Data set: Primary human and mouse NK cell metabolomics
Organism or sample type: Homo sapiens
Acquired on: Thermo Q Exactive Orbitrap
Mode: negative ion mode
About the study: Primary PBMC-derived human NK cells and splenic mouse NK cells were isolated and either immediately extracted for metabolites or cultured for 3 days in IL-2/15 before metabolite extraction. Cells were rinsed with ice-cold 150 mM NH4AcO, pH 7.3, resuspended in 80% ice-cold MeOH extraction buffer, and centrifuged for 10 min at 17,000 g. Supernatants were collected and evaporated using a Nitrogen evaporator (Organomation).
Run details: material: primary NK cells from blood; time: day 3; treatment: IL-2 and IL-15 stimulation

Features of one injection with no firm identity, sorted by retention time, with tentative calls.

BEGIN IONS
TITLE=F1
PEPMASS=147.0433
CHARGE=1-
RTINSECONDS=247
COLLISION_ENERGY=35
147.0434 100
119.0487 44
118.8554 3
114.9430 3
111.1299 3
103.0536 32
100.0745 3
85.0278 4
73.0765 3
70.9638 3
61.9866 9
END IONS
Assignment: Losses from the precursor: CO to 119.0487, CO2 to 103.0536.

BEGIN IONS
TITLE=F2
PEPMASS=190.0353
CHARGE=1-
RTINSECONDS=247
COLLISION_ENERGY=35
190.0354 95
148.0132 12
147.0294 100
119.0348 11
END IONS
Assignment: Losses from the precursor: HNCO to 147.0294. Formula candidates: C6H8NO6- 0.85. If right, neutral C6H9NO6, [M-H]-. Assuming C6H8NO6-: peaks explained: 147.0294 C5H7O5-, 119.0348 C4H7O4-.

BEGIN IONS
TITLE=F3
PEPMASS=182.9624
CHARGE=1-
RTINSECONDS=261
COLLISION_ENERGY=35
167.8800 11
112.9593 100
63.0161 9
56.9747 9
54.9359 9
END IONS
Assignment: Reads as inorganic or metal-containing ion.

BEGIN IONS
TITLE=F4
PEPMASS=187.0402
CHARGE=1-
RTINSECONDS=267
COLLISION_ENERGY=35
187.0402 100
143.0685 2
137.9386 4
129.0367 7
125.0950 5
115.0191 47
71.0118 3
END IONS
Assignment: Formula candidates: C11H7O3- 0.58. If right, neutral C11H8O3, [M-H]-.

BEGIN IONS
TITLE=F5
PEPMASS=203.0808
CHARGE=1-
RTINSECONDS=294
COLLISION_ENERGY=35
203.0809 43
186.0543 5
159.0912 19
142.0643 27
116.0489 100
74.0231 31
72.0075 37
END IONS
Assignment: Best ion formula, uncertain: C11H11N2O2-. The call may need more than this one scan. Some main peaks are unassigned, so the spectrum may be mixed.

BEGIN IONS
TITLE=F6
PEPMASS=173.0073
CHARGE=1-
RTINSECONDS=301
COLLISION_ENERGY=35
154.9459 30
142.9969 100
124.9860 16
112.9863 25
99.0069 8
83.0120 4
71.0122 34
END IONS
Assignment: Best ion formula, uncertain: C6H5O6-. The call may need more than this one scan. Some main peaks are unassigned, so the spectrum may be mixed.

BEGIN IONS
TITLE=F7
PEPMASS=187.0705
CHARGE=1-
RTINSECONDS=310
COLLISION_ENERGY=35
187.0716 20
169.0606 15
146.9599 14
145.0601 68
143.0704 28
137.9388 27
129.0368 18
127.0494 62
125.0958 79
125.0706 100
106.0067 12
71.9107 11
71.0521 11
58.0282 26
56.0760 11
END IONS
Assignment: Losses from the precursor: H2O to 169.0606, C2H2O to 145.0601, C2H4O2 to 127.0494, C5H7NO3 to 58.0282.

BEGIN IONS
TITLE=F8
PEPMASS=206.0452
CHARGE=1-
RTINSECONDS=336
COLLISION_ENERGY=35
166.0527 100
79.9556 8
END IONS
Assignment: Formula candidates: C10H8NO4- 0.91. If right, neutral C10H9NO4, [M-H]-.

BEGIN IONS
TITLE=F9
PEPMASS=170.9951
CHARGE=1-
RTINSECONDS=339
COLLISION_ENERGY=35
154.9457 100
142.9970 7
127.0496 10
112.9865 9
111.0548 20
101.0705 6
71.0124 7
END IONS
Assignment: Reads as inorganic or metal-containing ion.

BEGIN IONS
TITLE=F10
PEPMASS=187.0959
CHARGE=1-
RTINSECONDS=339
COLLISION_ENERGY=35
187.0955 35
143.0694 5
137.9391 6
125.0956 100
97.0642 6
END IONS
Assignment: Best ion formula, uncertain: C9H15O4-. Some main peaks are unassigned, so the spectrum may be mixed.

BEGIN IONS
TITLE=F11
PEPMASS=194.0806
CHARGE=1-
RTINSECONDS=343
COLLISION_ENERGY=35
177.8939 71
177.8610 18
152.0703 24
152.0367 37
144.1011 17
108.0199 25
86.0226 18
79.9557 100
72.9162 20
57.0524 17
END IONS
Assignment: No annotation. The spectrum may be mixed.

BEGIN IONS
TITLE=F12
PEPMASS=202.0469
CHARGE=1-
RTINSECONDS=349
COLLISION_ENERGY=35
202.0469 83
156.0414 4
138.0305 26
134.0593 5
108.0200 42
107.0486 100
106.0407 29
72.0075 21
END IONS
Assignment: Formula candidates: C6H8N3O5- 0.63. If right, neutral C6H9N3O5, [M-H]-. Assuming C6H8N3O5-: assigned ions: 156.0414 C5H6N3O3-, 138.0305 C5H4N3O2-, 108.0200 C4H2N3O-, 106.0407 C5H4N3-.

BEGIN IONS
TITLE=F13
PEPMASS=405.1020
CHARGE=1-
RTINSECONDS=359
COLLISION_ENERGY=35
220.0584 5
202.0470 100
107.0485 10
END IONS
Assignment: The ion at 202.0470 would be the monomer if this is a proton-bound dimer. Formula candidates: C21H17N4O3S- 0.11.

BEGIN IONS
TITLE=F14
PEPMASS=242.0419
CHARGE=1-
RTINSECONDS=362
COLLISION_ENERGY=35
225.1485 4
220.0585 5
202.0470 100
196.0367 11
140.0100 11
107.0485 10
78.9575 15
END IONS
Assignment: Losses from the precursor: CH2O2 to 196.0367. Formula candidates: C8H8N3O6- 0.88. Assuming C8H8N3O6-: main product ions: 196.0367 C7H6N3O4-, 140.0100 C4H2N3O3-.

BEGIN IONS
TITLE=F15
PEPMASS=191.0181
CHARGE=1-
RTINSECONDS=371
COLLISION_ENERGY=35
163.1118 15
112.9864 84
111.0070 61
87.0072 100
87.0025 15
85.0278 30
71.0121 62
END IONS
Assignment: Composition C6H7O7-; not identified further. A better scan would help confirm this. Some main peaks are unassigned, so the spectrum may be mixed.

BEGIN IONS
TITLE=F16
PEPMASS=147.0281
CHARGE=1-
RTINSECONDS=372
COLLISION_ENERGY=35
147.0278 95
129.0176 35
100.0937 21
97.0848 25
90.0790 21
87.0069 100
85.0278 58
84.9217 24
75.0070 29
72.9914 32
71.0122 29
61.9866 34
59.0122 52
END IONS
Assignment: Losses from the precursor: H2O to 129.0176, C2H4O2 to 87.0069.

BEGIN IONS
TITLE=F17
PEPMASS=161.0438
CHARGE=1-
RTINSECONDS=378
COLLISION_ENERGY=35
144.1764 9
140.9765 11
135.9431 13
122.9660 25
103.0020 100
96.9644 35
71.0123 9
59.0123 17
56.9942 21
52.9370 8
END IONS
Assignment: Best ion formula, uncertain: C6H9O5-. Another ion of the same compound would help confirm this. Some main peaks are unassigned, so the spectrum may be mixed.

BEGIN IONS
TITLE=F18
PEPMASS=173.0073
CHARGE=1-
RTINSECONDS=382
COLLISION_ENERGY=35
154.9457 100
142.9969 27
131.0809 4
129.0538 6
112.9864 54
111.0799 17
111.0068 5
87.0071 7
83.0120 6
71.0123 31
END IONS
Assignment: Composition C6H5O6-; not identified further. A better scan would help confirm this. Some main peaks are unassigned, so the spectrum may be mixed. The spectrum may be mixed.

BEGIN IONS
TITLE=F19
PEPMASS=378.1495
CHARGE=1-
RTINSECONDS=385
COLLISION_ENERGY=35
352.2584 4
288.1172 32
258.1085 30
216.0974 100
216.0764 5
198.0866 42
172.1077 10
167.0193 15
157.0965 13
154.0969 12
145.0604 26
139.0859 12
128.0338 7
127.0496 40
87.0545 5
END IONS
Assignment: Losses from the precursor: C6H10O5 to 216.0974, C6H12O6 to 198.0866.
